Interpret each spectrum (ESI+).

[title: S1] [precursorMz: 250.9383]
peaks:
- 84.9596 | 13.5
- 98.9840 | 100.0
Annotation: Reads as inorganic or metal-containing ion. (p = 0.65).

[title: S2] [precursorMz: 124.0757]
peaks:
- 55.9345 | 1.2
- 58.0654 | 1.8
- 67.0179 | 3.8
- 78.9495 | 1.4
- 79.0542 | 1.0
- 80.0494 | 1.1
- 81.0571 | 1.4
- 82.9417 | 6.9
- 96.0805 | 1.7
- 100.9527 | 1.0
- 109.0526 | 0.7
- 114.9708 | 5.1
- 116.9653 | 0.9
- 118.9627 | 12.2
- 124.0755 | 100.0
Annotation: Ion formula probably C7H10NO+.

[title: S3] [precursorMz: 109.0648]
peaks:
- 55.0545 | 8.6 [C4H7+ loss of C3H2O]
- 65.0386 | 17.7 [C5H5+ loss of C2H4O]
- 67.0542 | 35.0 [C5H7+ loss of C2H2O]
- 67.9349 | 43.6
- 69.9567 | 30.0
- 79.0542 | 17.5 [C6H7+ loss of CH2O]
- 81.0699 | 37.8 [C6H9+ loss of CO]
- 91.0540 | 29.8 [C7H7+ loss of H2O]
- 93.0574 | 30.4
- 94.0413 | 54.3 [C6H6O+•]
- 107.0487 | 23.9
- 109.0646 | 100.0 [C7H9O+ (precursor)]
Annotation: C7H9O+; most likely C7H8O as [M+H]+. No structure assigned. (p = 0.90).

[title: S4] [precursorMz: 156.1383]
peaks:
- 53.9394 | 16.2
- 58.0654 | 100.0 [C3H8N+ loss of C6H10O]
- 70.9419 | 13.3
- 83.0491 | 7.1 [C5H7O+ loss of C4H11N]
- 88.9523 | 5.5
- 112.9763 | 7.0
- 116.9660 | 6.7
- 126.9554 | 6.9
- 133.9500 | 4.8
- 144.9656 | 3.9
- 151.9605 | 5.3
- 156.1386 | 10.6 [C9H18NO+ (precursor)]
Annotation: Tentatively Triacetonamine, CC1(C)CC(=O)CC(C)(C)N1 (C9H17NO, [M+H]+). (p = 0.65).
Structure candidates for C9H17NO [M+H]+, most likely first: Triacetonamine, CC1(C)CC(=O)CC(C)(C)N1, p=65%; 1-ethyl-2,2-dimethylpiperidin-4-one, CCN1CCC(=O)CC1(C)C, p=6%; 6-amino-2,6-dimethylhept-2-en-4-one, CC(C)=CC(=O)CC(C)(C)N, p=3%; 6-amino-2-methyloct-2-en-4-one, CCC(N)CC(=O)C=C(C)C, p=3%; other, p=23%

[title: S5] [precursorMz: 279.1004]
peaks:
- 56.0496 | 41.6 [C3H6N+]
- 57.0701 | 7.3 [C4H9+]
- 61.0108 | 31.6 [C2H5S+]
- 69.9250 | 12.7
- 84.0443 | 75.3 [C4H6NO+]
- 87.0262 | 4.3 [C4H7S+]
- 102.0542 | 3.6
- 104.0526 | 49.8 [C4H10NS+]
- 116.9661 | 6.0
- 130.0494 | 3.2
- 133.0315 | 36.5 [C5H9O2S+]
- 149.0230 | 75.1 [C8H5O3+]
- 150.0582 | 28.2 [C5H12NO2S+]
- 194.1175 | 100.0
- 195.0867 | 10.4
- 219.0553 | 6.2
Annotation: [M+H]+ of C10H18N2O5S, probably gamma-Glutamylmethionine, CSCCC(NC(=O)CCC(N)C(=O)O)C(=O)O. Likely class: Carboxylic acids and derivatives. (p = 0.78).
Structure candidates for C10H18N2O5S [M+H]+, most likely first: gamma-Glutamylmethionine, CSCCC(NC(=O)CCC(N)C(=O)O)C(=O)O, p=78%; other, p=22%

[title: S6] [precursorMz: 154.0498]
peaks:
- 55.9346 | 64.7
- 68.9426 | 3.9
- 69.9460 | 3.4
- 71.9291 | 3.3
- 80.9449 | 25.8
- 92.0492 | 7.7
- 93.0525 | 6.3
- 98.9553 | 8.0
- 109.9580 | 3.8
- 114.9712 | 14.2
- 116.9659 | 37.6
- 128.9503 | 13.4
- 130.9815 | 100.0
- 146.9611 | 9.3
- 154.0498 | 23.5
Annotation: Ion formula C7H8NO3+; adduct and structure open. Some main peaks are unassigned, so the spectrum may be mixed.

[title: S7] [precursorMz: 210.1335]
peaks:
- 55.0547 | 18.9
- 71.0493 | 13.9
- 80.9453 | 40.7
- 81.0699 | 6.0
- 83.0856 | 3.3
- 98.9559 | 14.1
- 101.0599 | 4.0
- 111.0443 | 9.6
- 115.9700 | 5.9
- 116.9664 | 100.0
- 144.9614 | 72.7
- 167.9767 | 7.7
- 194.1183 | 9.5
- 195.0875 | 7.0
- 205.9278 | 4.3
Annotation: Fragments with one fitting formula: 55.0547 C4H7+.

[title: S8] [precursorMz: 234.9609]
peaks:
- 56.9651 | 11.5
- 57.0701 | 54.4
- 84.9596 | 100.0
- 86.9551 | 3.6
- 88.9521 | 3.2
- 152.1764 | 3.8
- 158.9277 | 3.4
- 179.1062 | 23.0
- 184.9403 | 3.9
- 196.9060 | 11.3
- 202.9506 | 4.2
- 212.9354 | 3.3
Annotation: Reads as inorganic or metal-containing ion. (p = 0.80).

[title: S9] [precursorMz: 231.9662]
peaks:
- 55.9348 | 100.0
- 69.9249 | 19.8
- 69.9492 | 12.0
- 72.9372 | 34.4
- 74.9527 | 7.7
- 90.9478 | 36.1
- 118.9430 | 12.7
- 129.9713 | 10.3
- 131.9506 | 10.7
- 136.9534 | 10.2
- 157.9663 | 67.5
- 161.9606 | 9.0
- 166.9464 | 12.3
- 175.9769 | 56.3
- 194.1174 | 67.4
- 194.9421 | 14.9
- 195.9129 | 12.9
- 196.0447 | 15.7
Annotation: Reads as inorganic or metal-containing ion. (p = 0.80).

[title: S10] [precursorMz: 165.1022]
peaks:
- 69.9225 | 4.0
- 69.9504 | 4.9
- 71.0491 | 25.2 [C4H7O+ loss of C5H6N2]
- 78.9495 | 14.0
- 79.0542 | 3.7 [C6H7+ loss of C3H6N2O]
- 81.0696 | 3.1
- 82.9417 | 10.9
- 91.0539 | 5.1 [C7H7+ loss of C2H6N2O]
- 95.0602 | 92.0 [C5H7N2+ loss of C4H6O]
- 96.9599 | 3.1
- 114.9706 | 26.1
- 116.9656 | 5.4
- 118.9627 | 10.5
- 137.0596 | 3.3
- 137.9870 | 11.8
- 141.9784 | 12.4
- 142.9658 | 12.7
- 165.1021 | 100.0 [C9H13N2O+ (precursor)]
Annotation: Ion formula probably C9H13N2O+. (p = 0.53).

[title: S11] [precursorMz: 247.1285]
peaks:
- 55.0546 | 14.1 [C4H7+]
- 72.0808 | 100.0 [C4H10N+ valine immonium]
- 84.0444 | 73.2 [C4H6NO+]
- 118.0863 | 27.6 [C5H12NO2+]
- 130.0499 | 10.9 [C5H8NO3+]
- 156.1015 | 3.7
- 184.0969 | 16.2 [C9H14NO3+ loss of CH5NO2]
- 230.1022 | 6.5 [C10H16NO5+ loss of NH3]
Annotation: [M+H]+ of C10H18N2O5, probably gamma-glutamylvaline, CC(C)C(NC(=O)CCC(N)C(=O)O)C(=O)O. Likely class: Carboxylic acids and derivatives. (p = 0.71).
Structure candidates for C10H18N2O5 [M+H]+, most likely first: gamma-glutamylvaline, CC(C)C(NC(=O)CCC(N)C(=O)O)C(=O)O, p=71%; 2-amino-5-[[(1S)-1-carboxybutyl]amino]-5-oxopentanoic acid, CCCC(NC(=O)CCC(N)C(=O)O)C(=O)O, p=4%; other, p=25%

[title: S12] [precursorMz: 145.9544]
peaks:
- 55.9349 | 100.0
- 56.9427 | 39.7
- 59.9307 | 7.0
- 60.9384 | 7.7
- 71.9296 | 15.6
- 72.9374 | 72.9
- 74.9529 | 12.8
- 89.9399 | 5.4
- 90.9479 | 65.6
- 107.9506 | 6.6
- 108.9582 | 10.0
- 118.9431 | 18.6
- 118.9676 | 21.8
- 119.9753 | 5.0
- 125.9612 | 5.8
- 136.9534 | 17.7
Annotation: Reads as inorganic or metal-containing ion. (p = 0.80).

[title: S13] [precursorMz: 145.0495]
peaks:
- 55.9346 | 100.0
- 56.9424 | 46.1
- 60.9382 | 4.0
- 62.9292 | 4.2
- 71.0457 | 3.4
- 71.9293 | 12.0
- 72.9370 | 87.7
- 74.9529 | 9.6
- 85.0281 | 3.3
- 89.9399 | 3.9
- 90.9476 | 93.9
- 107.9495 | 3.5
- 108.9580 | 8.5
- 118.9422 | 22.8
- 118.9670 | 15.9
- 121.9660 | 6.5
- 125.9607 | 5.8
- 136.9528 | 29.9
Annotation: Ion formula probably C6H9O4+. This spectrum alone may not be enough to confirm it. Some main peaks are unassigned, so the spectrum may be mixed.

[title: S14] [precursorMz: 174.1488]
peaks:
- 58.0654 | 100.0 [C3H8N+]
- 69.9934 | 3.6
- 98.0966 | 6.6 [C6H12N+ loss of C3H8O2]
- 98.9842 | 58.9
- 156.1386 | 33.5 [C9H18NO+ loss of H2O]
- 174.1487 | 11.5 [C9H20NO2+ (precursor)]
Annotation: C9H20NO2+; most likely C9H19NO2 as [M+H]+. No structure assigned. (p = 0.80).

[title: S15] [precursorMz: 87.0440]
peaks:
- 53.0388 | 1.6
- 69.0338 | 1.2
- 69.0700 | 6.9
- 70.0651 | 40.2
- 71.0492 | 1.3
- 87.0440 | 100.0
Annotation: No confident match or formula.
